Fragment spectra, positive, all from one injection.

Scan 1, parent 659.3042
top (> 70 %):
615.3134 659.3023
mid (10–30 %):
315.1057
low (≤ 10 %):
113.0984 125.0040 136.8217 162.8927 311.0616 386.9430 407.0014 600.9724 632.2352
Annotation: Ion formula probably C33H48NaO12+. Estimated probability 0.51. It comes off at 368 s.
Peak assignments: m/z 311.0616 C10H15O11+; m/z 315.1057 C12H20NaO8+; m/z 615.3134 C32H48NaO10+ (CO2 lost); m/z 659.3023 C33H48NaO12+ (precursor)

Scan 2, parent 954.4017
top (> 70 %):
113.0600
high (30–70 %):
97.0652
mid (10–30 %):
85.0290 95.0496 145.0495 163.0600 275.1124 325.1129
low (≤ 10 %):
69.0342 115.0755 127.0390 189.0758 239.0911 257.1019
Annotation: Fragments with one fitting formula: 115.0755 C6H11O2+, 113.0600 C6H9O2+, 97.0652 C6H9O+, 95.0496 C6H7O+, 85.0290 C4H5O2+, 69.0342 C4H5O+. It comes off at 347 s.

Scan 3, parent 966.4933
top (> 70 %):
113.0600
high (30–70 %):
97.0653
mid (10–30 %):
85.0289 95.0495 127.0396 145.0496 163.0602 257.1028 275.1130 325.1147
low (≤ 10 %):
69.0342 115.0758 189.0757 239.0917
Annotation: Fragments with one fitting formula: 115.0758 C6H11O2+, 113.0600 C6H9O2+, 97.0653 C6H9O+, 95.0495 C6H7O+, 85.0289 C4H5O2+, 69.0342 C4H5O+. It comes off at 365 s.

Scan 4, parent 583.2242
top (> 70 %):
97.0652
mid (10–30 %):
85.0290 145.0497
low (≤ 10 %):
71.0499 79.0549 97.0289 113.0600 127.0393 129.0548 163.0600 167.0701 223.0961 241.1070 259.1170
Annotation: Ranked ion formulas (unconfirmed): C24H39O16+ (100% of fragment height). If right, neutral C24H38O16, [M+H]+. Under C24H39O16+: assigned ions: 259.1170 C12H19O6+, 241.1070 C12H17O5+, 223.0961 C12H15O4+, 167.0701 C9H11O3+, 129.0548 C6H9O3+, 113.0600 C6H9O2+, 97.0652 C6H9O+, 97.0289 C5H5O2+, 85.0290 C4H5O2+, 79.0549 C6H7+, 71.0499 C4H7O+. It comes off at 354 s.

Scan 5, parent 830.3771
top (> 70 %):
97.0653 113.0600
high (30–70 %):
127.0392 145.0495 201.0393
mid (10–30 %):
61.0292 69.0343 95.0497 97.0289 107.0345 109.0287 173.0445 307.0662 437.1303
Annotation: Ion formula probably C39H60NO18+. Estimated probability 0.51. It comes off at 372 s.
Peak assignments: m/z 61.0292 C2H5O2+; m/z 69.0343 C4H5O+; m/z 95.0497 C6H7O+; m/z 97.0289 C5H5O2+; m/z 97.0653 C6H9O+; m/z 107.0345 C3H7O4+; m/z 109.0287 C6H5O2+; m/z 113.0600 C6H9O2+; m/z 173.0445 C7H9O5+; m/z 201.0393 C8H9O6+; m/z 307.0662 C11H15O10+; m/z 437.1303 C17H25O13+

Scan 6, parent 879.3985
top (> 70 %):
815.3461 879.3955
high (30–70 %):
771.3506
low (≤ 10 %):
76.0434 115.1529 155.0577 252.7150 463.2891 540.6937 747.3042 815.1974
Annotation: [2M+Na]+ of C21H32O9; a weak lead is CCCCOCC=Cc1cc(OC)c(OC2OC(CO)C(O)C(O)C2O)c(OC)c1 or something close to it. Likely class: Organooxygen compounds. Another ion of the same compound would help confirm this. Estimated probability 0.53. It comes off at 366 s.

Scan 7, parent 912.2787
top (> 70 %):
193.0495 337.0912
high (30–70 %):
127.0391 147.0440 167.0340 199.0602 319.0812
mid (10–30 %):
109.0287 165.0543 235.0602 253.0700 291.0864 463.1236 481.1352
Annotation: Fragments with one fitting formula: 109.0287 C6H5O2+. It comes off at 343 s.

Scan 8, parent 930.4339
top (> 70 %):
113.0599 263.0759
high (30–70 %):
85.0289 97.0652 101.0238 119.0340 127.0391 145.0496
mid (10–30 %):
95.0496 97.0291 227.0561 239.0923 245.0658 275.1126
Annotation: Ion formula probably C44H68NO20+. Estimated probability 0.51. It comes off at 360 s.
Peak assignments: m/z 85.0289 C4H5O2+; m/z 95.0496 C6H7O+; m/z 97.0291 C5H5O2+; m/z 97.0652 C6H9O+; m/z 101.0238 C4H5O3+; m/z 113.0599 C6H9O2+; m/z 119.0340 C4H7O4+; m/z 227.0561 C10H11O6+; m/z 239.0923 C12H15O5+; m/z 245.0658 C10H13O7+; m/z 263.0759 C10H15O8+; m/z 275.1126 C12H19O7+

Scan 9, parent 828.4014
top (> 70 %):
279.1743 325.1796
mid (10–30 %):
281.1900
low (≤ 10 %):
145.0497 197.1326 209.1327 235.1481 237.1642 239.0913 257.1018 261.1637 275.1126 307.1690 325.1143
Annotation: Ion C40H62NO17+, likely [M+NH4]+ of C40H58O17; structure open. A better scan would help confirm this. Estimated probability 0.74. It comes off at 350 s.
Peak assignments: m/z 261.1637 C20H21+; m/z 275.1126 C12H19O7+; m/z 279.1743 C20H23O+; m/z 281.1900 C20H25O+; m/z 325.1796 C21H25O3+

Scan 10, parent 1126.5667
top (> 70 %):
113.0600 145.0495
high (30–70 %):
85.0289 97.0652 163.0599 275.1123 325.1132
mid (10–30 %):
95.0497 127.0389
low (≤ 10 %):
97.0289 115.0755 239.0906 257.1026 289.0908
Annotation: Ion formula probably C52H88NO25+. Another ion of the same compound would help confirm this. Estimated probability 0.72. It comes off at 366 s.
Peak assignments: m/z 85.0289 C4H5O2+; m/z 95.0497 C6H7O+; m/z 97.0289 C5H5O2+; m/z 97.0652 C6H9O+; m/z 113.0600 C6H9O2+; m/z 115.0755 C6H11O2+; m/z 163.0599 C6H11O5+; m/z 239.0906 C12H15O5+; m/z 257.1026 C12H17O6+; m/z 275.1123 C12H19O7+; m/z 325.1132 C12H21O10+

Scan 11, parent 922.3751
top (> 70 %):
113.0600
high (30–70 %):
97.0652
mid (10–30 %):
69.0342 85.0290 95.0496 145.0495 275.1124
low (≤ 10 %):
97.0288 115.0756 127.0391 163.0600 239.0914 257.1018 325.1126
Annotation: Fragments with one fitting formula: 115.0756 C6H11O2+, 113.0600 C6H9O2+, 97.0652 C6H9O+, 95.0496 C6H7O+, 85.0290 C4H5O2+, 69.0342 C4H5O+. It comes off at 346 s.

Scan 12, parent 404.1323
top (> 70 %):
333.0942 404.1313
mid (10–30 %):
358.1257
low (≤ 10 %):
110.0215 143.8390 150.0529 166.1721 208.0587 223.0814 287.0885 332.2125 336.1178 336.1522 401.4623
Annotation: Mass differences fit CH2O2 to 358.1257. Ranked ion formulas (unconfirmed): C18H23NNaO8+ (83% of fragment height). It comes off at 357 s.

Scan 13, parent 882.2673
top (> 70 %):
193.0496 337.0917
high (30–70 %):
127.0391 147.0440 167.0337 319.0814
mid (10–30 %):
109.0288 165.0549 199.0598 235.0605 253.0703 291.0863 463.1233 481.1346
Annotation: Ion formula probably C39H48NO22+. Estimated probability 0.51. It comes off at 343 s.
Peak assignments: m/z 109.0288 C6H5O2+; m/z 147.0440 C9H7O2+; m/z 165.0549 C9H9O3+; m/z 167.0337 C8H7O4+; m/z 193.0496 C10H9O4+; m/z 199.0598 C9H11O5+; m/z 235.0605 C12H11O5+; m/z 253.0703 C12H13O6+; m/z 291.0863 C15H15O6+; m/z 319.0814 C16H15O7+; m/z 337.0917 C16H17O8+; m/z 463.1233 C22H23O11+; m/z 481.1346 C22H25O12+

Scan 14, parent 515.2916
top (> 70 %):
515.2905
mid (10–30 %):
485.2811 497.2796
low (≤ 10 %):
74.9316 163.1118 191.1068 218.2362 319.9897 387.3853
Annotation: Mass differences fit CH2O to 485.2811. Ranked ion formulas (unconfirmed): C32H39N2O4+ (65% of fragment height). It comes off at 361 s.

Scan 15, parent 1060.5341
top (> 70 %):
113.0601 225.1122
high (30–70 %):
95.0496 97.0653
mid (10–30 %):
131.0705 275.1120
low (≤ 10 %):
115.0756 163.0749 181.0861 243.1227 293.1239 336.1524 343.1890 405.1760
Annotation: Ion formula probably C51H82NO22+. Estimated probability 0.55. It comes off at 374 s.
Peak assignments: m/z 95.0496 C6H7O+; m/z 97.0653 C6H9O+; m/z 113.0601 C6H9O2+; m/z 115.0756 C6H11O2+; m/z 131.0705 C6H11O3+; m/z 163.0749 C10H11O2+; m/z 181.0861 C10H13O3+; m/z 225.1122 C12H17O4+; m/z 243.1227 C12H19O5+; m/z 275.1120 C12H19O7+; m/z 293.1239 C12H21O8+; m/z 343.1890 C21H27O4+; m/z 405.1760 C18H29O10+

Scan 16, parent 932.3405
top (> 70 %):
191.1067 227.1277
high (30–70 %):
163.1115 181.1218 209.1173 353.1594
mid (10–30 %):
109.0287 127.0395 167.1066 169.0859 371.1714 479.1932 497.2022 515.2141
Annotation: Fragments with one fitting formula: 109.0287 C6H5O2+. It comes off at 338 s.

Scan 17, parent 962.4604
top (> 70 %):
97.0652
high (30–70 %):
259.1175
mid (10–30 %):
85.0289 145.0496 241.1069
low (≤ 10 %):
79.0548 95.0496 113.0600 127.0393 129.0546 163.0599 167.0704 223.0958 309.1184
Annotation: Ion C45H72NO21+, likely [M+NH4]+ of C45H68O21; structure open. Estimated probability 0.83. It comes off at 359 s.
Peak assignments: m/z 79.0548 C6H7+; m/z 85.0289 C4H5O2+; m/z 95.0496 C6H7O+; m/z 97.0652 C6H9O+; m/z 113.0600 C6H9O2+; m/z 129.0546 C6H9O3+; m/z 163.0599 C6H11O5+; m/z 167.0704 C9H11O3+; m/z 223.0958 C12H15O4+; m/z 241.1069 C12H17O5+; m/z 259.1175 C12H19O6+; m/z 309.1184 C12H21O9+

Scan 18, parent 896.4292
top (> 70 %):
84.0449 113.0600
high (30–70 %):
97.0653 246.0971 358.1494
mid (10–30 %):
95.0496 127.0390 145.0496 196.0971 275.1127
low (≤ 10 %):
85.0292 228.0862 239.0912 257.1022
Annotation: Fragments with one fitting formula: 113.0600 C6H9O2+, 97.0653 C6H9O+, 95.0496 C6H7O+, 85.0292 C4H5O2+, 84.0449 C4H6NO+. It comes off at 352 s.

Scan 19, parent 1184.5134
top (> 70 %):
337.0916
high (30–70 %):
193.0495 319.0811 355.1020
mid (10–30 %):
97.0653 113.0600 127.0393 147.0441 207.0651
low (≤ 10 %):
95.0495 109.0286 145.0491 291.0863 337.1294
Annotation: Fragments with one fitting formula: 113.0600 C6H9O2+, 109.0286 C6H5O2+, 97.0653 C6H9O+, 95.0495 C6H7O+. It comes off at 351 s.

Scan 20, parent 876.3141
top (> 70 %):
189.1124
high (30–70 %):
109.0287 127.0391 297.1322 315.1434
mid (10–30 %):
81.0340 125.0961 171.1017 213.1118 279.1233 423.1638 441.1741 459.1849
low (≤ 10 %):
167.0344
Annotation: Fragments with one fitting formula: 109.0287 C6H5O2+, 81.0340 C5H5O+. It comes off at 341 s.

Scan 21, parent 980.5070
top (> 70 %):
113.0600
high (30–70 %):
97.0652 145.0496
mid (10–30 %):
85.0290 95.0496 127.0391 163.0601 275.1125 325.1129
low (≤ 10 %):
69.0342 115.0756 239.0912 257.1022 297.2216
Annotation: Ion formula probably C46H78NO21+. Estimated probability 0.51. It comes off at 362 s.
Peak assignments: m/z 69.0342 C4H5O+; m/z 85.0290 C4H5O2+; m/z 95.0496 C6H7O+; m/z 97.0652 C6H9O+; m/z 113.0600 C6H9O2+; m/z 115.0756 C6H11O2+; m/z 163.0601 C6H11O5+; m/z 239.0912 C12H15O5+; m/z 257.1022 C12H17O6+; m/z 275.1125 C12H19O7+; m/z 297.2216 C21H29O+; m/z 325.1129 C12H21O10+

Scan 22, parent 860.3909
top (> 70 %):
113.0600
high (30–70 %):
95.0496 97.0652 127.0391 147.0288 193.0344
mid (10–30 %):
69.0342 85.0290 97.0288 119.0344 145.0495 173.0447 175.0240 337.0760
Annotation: Ion formula probably C40H62NO19+. Estimated probability 0.77. It comes off at 362 s.
Peak assignments: m/z 69.0342 C4H5O+; m/z 85.0290 C4H5O2+; m/z 95.0496 C6H7O+; m/z 97.0288 C5H5O2+; m/z 97.0652 C6H9O+; m/z 113.0600 C6H9O2+; m/z 119.0344 C4H7O4+; m/z 147.0288 C5H7O5+; m/z 173.0447 C7H9O5+; m/z 175.0240 C6H7O6+; m/z 193.0344 C6H9O7+; m/z 337.0760 C12H17O11+

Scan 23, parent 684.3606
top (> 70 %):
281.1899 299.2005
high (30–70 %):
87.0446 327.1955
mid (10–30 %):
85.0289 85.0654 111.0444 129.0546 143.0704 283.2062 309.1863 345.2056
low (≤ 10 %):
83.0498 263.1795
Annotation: Ion formula probably C34H54NO13+. Estimated probability 0.81. It comes off at 359 s.
Peak assignments: m/z 83.0498 C5H7O+; m/z 85.0289 C4H5O2+; m/z 85.0654 C5H9O+; m/z 87.0446 C4H7O2+; m/z 111.0444 C6H7O2+; m/z 129.0546 C6H9O3+; m/z 143.0704 C7H11O3+; m/z 263.1795 C20H23+; m/z 281.1899 C20H25O+; m/z 283.2062 C20H27O+; m/z 299.2005 C20H27O2+; m/z 309.1863 C21H25O2+; m/z 327.1955 C21H27O3+; m/z 345.2056 C21H29O4+

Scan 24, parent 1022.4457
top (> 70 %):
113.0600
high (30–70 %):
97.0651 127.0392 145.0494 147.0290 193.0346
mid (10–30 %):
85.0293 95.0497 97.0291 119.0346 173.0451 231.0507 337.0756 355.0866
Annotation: Fragments with one fitting formula: 113.0600 C6H9O2+, 97.0651 C6H9O+, 97.0291 C5H5O2+, 95.0497 C6H7O+, 85.0293 C4H5O2+. It comes off at 342 s.

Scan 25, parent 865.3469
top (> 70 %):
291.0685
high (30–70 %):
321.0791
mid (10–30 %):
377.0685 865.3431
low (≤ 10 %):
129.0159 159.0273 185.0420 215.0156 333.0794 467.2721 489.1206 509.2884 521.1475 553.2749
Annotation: Ion C40H58NaO19+, likely [M+Na]+ of C40H58O19; structure open. Another ion of the same compound would help confirm this. Estimated probability 0.79. It comes off at 367 s.
Peak assignments: m/z 215.0156 C6H8NaO7+; m/z 291.0685 C9H16NaO9+; m/z 321.0791 C10H18NaO10+; m/z 333.0794 C11H18NaO10+; m/z 377.0685 C12H18NaO12+; m/z 865.3431 C40H58NaO19+ (precursor)

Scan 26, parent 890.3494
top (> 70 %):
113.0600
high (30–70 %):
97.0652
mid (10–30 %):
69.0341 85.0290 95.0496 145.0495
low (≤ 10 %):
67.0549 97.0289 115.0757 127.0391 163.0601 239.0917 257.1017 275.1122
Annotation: Fragments with one fitting formula: 115.0757 C6H11O2+, 113.0600 C6H9O2+, 97.0652 C6H9O+, 95.0496 C6H7O+, 85.0290 C4H5O2+, 69.0341 C4H5O+. It comes off at 347 s.

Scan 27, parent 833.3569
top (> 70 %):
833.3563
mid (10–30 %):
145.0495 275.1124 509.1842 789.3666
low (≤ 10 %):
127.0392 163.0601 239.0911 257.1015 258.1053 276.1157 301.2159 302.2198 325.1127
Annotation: Mass differences fit CO2 to 789.3666. It comes off at 350 s.

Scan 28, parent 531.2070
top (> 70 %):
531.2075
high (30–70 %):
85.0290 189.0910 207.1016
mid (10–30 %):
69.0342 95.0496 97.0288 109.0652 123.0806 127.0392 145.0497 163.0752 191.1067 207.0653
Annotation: Ion formula probably C24H35O13+. Estimated probability 0.83. It comes off at 347 s.
Peak assignments: m/z 69.0342 C4H5O+; m/z 85.0290 C4H5O2+; m/z 95.0496 C6H7O+; m/z 97.0288 C5H5O2+; m/z 109.0652 C7H9O+; m/z 123.0806 C8H11O+; m/z 163.0752 C10H11O2+; m/z 189.0910 C12H13O2+; m/z 191.1067 C12H15O2+; m/z 207.0653 C11H11O4+; m/z 207.1016 C12H15O3+; m/z 531.2075 C24H35O13+ (precursor)

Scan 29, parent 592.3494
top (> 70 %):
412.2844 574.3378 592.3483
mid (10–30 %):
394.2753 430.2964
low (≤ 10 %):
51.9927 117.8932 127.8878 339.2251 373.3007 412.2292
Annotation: Ion formula probably C32H50NO9+. Estimated probability 0.73. It comes off at 359 s.
Peak assignments: m/z 394.2753 C26H36NO2+; m/z 412.2844 C26H38NO3+; m/z 430.2964 C26H40NO4+; m/z 574.3378 C32H48NO8+ (H2O lost); m/z 592.3483 C32H50NO9+ (precursor)

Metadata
Species: Huernia zebrina
Acquired on: Orbitrap Fusion
Study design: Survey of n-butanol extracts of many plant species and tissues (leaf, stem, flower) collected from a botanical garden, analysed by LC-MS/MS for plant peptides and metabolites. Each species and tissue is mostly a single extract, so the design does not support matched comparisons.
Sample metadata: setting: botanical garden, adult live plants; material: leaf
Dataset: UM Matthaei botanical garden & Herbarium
